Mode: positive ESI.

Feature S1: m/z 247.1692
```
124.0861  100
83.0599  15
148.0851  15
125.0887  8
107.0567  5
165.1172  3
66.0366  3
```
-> Best ion formula, uncertain: C12H19N6+. Retention time: 10.7 min.
Annotated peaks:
148.0851 C8H10N3+ (loss of C4H9N3)
124.0861 C6H10N3+
83.0599 C4H7N2+

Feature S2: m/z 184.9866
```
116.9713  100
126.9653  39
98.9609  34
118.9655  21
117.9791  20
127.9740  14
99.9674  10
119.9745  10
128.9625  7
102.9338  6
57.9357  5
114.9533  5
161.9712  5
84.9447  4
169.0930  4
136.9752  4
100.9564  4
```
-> Reads as inorganic or metal-containing ion. Retention time: 10.8 min.

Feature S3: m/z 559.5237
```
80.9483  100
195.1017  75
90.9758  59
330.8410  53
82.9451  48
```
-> Reads as inorganic or metal-containing ion. A better scan would help confirm this. Retention time: 10.9 min.

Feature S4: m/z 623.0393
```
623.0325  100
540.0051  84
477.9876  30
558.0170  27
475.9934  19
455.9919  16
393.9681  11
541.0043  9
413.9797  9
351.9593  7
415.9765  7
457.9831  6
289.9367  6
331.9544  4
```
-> Reads as inorganic or metal-containing ion. A better scan would help confirm this. Retention time: 11.1 min.

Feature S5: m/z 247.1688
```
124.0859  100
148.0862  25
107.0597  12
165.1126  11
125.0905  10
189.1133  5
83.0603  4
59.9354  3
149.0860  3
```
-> Best ion formula, uncertain: C12H19N6+. Retention time: 11.2 min.
Annotated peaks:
189.1133 C10H13N4+ (loss of C2H6N2)
165.1126 C8H13N4+ (loss of C4H6N2)
148.0862 C8H10N3+ (loss of C4H9N3)
124.0859 C6H10N3+
107.0597 C6H7N2+

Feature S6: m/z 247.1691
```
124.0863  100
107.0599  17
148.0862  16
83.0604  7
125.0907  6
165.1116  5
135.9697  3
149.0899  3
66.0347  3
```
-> Best ion formula, uncertain: C12H19N6+. Retention time: 11.8 min.
Annotated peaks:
165.1116 C8H13N4+ (loss of C4H6N2)
148.0862 C8H10N3+ (loss of C4H9N3)
124.0863 C6H10N3+
107.0599 C6H7N2+
83.0604 C4H7N2+

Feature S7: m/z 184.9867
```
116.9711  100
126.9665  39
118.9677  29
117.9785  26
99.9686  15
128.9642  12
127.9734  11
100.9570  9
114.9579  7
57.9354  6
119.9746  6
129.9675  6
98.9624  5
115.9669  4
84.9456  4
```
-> Reads as inorganic or metal-containing ion. Retention time: 12.0 min.

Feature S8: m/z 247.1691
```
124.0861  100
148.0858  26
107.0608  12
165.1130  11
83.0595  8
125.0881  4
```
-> Best ion formula, uncertain: C12H19N6+. Retention time: 12.3 min.
Annotated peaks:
165.1130 C8H13N4+ (loss of C4H6N2)
148.0858 C8H10N3+ (loss of C4H9N3)
124.0861 C6H10N3+
107.0608 C6H7N2+
83.0595 C4H7N2+

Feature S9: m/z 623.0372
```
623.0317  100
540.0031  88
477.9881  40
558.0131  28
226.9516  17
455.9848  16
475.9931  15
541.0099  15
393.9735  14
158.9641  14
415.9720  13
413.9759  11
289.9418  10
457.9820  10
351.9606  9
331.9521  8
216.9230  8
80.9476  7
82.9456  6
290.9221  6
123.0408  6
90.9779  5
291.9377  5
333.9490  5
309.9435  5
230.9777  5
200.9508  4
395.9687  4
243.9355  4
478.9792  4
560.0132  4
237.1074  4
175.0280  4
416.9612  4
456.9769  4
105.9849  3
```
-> Reads as inorganic or metal-containing ion. Retention time: 12.7 min.

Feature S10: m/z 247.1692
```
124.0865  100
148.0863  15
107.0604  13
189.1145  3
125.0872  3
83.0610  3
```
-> Best ion formula, uncertain: C12H19N6+. Retention time: 12.8 min.
Annotated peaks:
148.0863 C8H10N3+ (loss of C4H9N3)
124.0865 C6H10N3+
107.0604 C6H7N2+

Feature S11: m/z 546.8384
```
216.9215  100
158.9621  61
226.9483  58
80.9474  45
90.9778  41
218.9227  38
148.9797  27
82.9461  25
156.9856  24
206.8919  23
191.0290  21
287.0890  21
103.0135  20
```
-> Reads as inorganic or metal-containing ion. A better scan would help confirm this. Retention time: 13.0 min.

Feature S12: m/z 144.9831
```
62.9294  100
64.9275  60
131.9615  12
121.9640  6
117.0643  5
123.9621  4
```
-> Reads as inorganic or metal-containing ion. Retention time: 13.0 min.

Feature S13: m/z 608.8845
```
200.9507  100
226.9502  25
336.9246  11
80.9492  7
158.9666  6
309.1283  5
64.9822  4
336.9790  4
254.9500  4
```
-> Reads as inorganic or metal-containing ion. Retention time: 13.1 min.

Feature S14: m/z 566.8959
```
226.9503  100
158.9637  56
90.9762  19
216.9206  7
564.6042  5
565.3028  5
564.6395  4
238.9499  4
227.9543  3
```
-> Reads as inorganic or metal-containing ion. Retention time: 13.1 min.

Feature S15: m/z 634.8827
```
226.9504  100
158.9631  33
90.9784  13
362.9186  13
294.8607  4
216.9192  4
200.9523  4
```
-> Reads as inorganic or metal-containing ion. Retention time: 13.1 min.

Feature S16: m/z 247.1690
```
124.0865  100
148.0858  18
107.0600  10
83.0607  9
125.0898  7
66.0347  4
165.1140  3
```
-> Best ion formula, uncertain: C12H19N6+. Retention time: 13.1 min.
Annotated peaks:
148.0858 C8H10N3+ (loss of C4H9N3)
124.0865 C6H10N3+
107.0600 C6H7N2+
83.0607 C4H7N2+
66.0347 C4H4N+

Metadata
Sample origin: Homo sapiens
Mass spectrometer: maXis
Sample: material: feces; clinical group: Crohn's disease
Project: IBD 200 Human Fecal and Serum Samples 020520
Tags: human, fecal, IBD
